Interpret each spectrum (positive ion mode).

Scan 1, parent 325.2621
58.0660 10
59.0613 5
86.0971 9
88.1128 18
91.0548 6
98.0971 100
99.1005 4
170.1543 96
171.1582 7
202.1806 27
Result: Low-mass fragments fit 98.0971 C6H12N+, 91.0548 C7H7+, 88.1128 C5H14N+, 86.0971 C5H12N+, 58.0660 C3H8N+. Formula: undetermined. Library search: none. It comes off at 1.8 min.

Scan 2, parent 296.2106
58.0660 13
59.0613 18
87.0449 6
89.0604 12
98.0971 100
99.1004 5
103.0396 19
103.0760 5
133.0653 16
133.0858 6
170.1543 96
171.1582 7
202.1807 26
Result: Low-mass fragments fit 98.0971 C6H12N+, 89.0604 C4H9O2+, 87.0449 C4H7O2+, 59.0613 C2H7N2+, 58.0660 C3H8N+. Formula: undetermined. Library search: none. It comes off at 1.8 min.

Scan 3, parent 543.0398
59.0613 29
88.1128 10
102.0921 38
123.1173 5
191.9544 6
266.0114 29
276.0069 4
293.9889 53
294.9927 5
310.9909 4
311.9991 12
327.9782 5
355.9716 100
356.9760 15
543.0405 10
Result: Likely inorganic or metal-containing ion. (p = 0.80). It comes off at 1.9 min.

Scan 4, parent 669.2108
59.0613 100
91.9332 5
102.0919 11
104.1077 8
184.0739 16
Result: Low-mass fragments fit 104.1077 C5H14NO+, 59.0613 C2H7N2+. Formula: undetermined. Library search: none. It comes off at 2.0 min.

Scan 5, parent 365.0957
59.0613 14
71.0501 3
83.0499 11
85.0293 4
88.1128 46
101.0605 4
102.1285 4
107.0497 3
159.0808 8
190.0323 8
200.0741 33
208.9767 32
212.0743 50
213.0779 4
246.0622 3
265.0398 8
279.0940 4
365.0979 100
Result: Low-mass fragments fit 102.1285 C6H16N+, 88.1128 C5H14N+, 85.0293 C4H5O2+, 71.0501 C4H7O+, 59.0613 C2H7N2+. Formula: undetermined. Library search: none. It comes off at 2.0 min.

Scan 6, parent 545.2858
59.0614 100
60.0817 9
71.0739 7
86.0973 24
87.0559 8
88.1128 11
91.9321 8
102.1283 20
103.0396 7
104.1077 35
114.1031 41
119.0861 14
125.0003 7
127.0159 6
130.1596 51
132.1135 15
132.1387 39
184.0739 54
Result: Low-mass fragments fit 132.1387 C7H18NO+, 132.1135 C5H14N3O+, 130.1596 C8H20N+, 119.0861 C9H11+, 104.1077 C5H14NO+, 103.0396 C4H7O3+, 102.1283 C6H16N+, 88.1128 C5H14N+, 87.0559 C3H7N2O+, 86.0973 C5H12N+, 60.0817 C3H10N+, 59.0614 C2H7N2+. Formula: undetermined. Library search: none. It comes off at 2.1 min.

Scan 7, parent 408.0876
59.0613 35 C2H7N2+
73.0293 11 C3H5O2+
88.1128 17 C5H14N+
89.0605 6
91.9322 5
111.0922 27 C6H11N2+
138.0790 4
139.0870 37 C7H11N2O+
185.0749 88 C8H13N2OS+
335.9066 4
408.0880 100 C18H22N3O2S3+ precursor
Result: Ion formula probably C18H22N3O2S3+. (p = 0.69). It comes off at 2.5 min.
Chance of each structure for C18H21N3O2S3 [M+H]+: CN1C2SCC1(C)C(=O)N1C2CSC1C1CSC(c2ccccc2O)=N1 (in silico): 0.17 | none of these: 0.83

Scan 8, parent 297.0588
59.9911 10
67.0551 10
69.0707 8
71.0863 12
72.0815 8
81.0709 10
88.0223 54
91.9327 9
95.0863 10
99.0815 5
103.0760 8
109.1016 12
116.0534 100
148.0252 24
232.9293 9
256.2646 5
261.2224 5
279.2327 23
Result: Low-mass fragments fit 95.0863 C7H11+, 81.0709 C6H9+, 72.0815 C4H10N+, 71.0863 C5H11+, 69.0707 C5H9+, 67.0551 C5H7+. Formula: undetermined. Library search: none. It comes off at 2.5 min.

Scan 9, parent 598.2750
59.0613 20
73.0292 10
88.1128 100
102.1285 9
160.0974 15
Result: Low-mass fragments fit 102.1285 C6H16N+, 88.1128 C5H14N+, 73.0292 C3H5O2+, 59.0613 C2H7N2+. Formula: undetermined. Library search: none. It comes off at 2.7 min.

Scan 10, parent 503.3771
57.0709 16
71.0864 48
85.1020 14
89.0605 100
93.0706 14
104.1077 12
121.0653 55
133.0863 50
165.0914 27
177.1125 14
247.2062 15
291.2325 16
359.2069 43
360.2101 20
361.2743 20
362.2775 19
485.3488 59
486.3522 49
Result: Tentatively CCCCCCCCCc1ccc(OCCOCCOCCOCCOCCOCCO)cc1 (C27H48O7, [M+NH4]+). What was isolated is the M+1 isotope of that ion. (p = 0.50). It comes off at 3.3 min.

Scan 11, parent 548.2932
86.0972 5 C5H12N+
104.1076 12 C5H14NO+
119.0860 100 C9H11+
120.0895 6
133.0652 13 C9H9O+
184.0739 14
263.1283 5
531.2754 9 C24H45NaO9P+
Result: Ion formula probably C24H48NNaO9P+. Another ion of the same compound would help confirm this. (p = 0.55). It comes off at 3.8 min.

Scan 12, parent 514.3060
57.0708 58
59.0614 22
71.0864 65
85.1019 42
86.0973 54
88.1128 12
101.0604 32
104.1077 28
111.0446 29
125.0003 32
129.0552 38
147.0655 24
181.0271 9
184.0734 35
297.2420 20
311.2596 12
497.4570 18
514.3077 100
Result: Low-mass fragments fit 104.1077 C5H14NO+, 88.1128 C5H14N+, 86.0973 C5H12N+, 85.1019 C6H13+, 71.0864 C5H11+, 59.0614 C2H7N2+, 57.0708 C4H9+. Formula: undetermined. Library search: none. It comes off at 4.5 min.

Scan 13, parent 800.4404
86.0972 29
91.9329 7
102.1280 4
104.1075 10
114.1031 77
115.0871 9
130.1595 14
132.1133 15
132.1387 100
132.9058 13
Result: Low-mass fragments fit 132.1387 C7H18NO+, 132.1133 C5H14N3O+, 130.1595 C8H20N+, 115.0871 C5H11N2O+, 104.1075 C5H14NO+, 86.0972 C5H12N+. Formula: undetermined. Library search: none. It comes off at 4.9 min.

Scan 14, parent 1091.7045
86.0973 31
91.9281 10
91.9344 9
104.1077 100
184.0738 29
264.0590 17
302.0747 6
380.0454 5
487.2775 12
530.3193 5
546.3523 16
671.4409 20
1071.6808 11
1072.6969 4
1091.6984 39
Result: Low-mass fragments fit 104.1077 C5H14NO+, 86.0973 C5H12N+. Formula: undetermined. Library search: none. It comes off at 5.0 min.

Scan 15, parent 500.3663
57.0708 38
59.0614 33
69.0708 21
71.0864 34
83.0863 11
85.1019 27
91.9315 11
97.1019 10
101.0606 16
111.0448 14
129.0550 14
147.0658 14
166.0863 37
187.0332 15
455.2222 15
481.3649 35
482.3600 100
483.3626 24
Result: Losses from the precursor: H2O to 482.3600. Low-mass fragments fit 97.1019 C7H13+, 85.1019 C6H13+, 83.0863 C6H11+, 71.0864 C5H11+, 69.0708 C5H9+, 59.0614 C2H7N2+, 57.0708 C4H9+. Formula: undetermined. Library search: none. It comes off at 6.8 min.

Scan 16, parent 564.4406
59.0613 28
60.0818 6 C3H10N+
86.0972 15 C5H12N+
89.0605 6
91.9292 5
104.1076 100 C5H14NO+
125.0001 6 C2H6O4P+
130.0312 4
152.0957 5
184.0742 20
345.8412 4
564.4396 45 C30H63NO6P+ precursor
Result: Likely formula C30H62NO6P ([M+H]+, ion C30H63NO6P+). Class: Glycerophospholipids. (p = 0.91). It comes off at 7.5 min.

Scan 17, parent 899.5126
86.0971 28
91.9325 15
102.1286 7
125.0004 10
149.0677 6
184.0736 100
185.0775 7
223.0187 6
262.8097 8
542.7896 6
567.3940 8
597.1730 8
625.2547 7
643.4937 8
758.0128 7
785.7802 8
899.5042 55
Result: Low-mass fragments fit 102.1286 C6H16N+, 86.0971 C5H12N+. Formula: undetermined. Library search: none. It comes off at 7.6 min.

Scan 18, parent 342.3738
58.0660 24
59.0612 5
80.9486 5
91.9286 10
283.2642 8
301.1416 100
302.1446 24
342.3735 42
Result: Low-mass fragments fit 59.0612 C2H7N2+, 58.0660 C3H8N+. Formula: undetermined. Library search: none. It comes off at 8.4 min.

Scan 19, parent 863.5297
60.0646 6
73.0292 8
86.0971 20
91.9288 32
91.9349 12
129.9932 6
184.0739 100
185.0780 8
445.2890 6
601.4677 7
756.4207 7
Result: Low-mass fragments fit 86.0971 C5H12N+, 73.0292 C3H5O2+. Formula: undetermined. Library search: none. It comes off at 8.6 min.

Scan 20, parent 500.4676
57.0291 4
57.0708 54 C4H9+
59.0612 100
71.0863 64 C5H11+
80.9942 6
85.1018 39 C6H13+
88.1129 23
91.9317 7
99.1176 7 C7H15+
101.0603 36 C5H9O2+
111.0445 35 C6H7O2+
129.0553 36 C6H9O3+
139.1240 5
147.0656 23 C6H11O4+
297.2422 24
351.3573 5
476.7809 5
483.4376 20
Result: Composition C30H62NO4+; not identified further. Class: Fatty Acyls. (p = 0.94). It comes off at 11.8 min.

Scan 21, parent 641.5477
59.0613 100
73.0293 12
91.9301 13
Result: Low-mass fragments fit 73.0293 C3H5O2+, 59.0613 C2H7N2+. Tentative formulas, best first: C37H73N2O6+, score 0.18. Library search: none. It comes off at 12.0 min.

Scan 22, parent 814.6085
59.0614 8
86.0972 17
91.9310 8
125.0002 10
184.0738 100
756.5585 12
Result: Low-mass fragments fit 86.0972 C5H12N+, 59.0614 C2H7N2+. Formula: undetermined. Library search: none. It comes off at 12.0 min.

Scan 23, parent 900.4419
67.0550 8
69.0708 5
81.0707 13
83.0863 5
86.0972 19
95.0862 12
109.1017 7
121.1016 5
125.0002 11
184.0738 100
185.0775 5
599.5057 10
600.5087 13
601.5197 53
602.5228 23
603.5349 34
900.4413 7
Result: Low-mass fragments fit 121.1016 C9H13+, 109.1017 C8H13+, 95.0862 C7H11+, 86.0972 C5H12N+, 83.0863 C6H11+, 81.0707 C6H9+, 67.0550 C5H7+. Formula: undetermined. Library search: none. It comes off at 12.2 min.

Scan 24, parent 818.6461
71.0864 4 C5H11+
86.0972 21 C5H12N+
125.0003 9
146.9821 9 C2H5NaO4P+
184.0737 100
760.5875 14
761.5882 5
Result: Ion formula probably C47H90NNaO6P+. Another ion of the same compound would help confirm this. (p = 0.86). It comes off at 13.4 min.

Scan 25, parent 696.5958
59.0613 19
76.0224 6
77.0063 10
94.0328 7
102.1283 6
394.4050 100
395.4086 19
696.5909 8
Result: Low-mass fragments fit 102.1283 C6H16N+, 59.0613 C2H7N2+. Formula: undetermined. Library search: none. It comes off at 14.0 min.

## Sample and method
Source: Homo sapiens
MS platform: Q-Exactive
Preparation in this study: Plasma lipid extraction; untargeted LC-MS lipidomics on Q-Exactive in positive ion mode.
Method: positive mode LC-MS, Q-Exactive
Clinical group: normal control
Material: plasma
Study: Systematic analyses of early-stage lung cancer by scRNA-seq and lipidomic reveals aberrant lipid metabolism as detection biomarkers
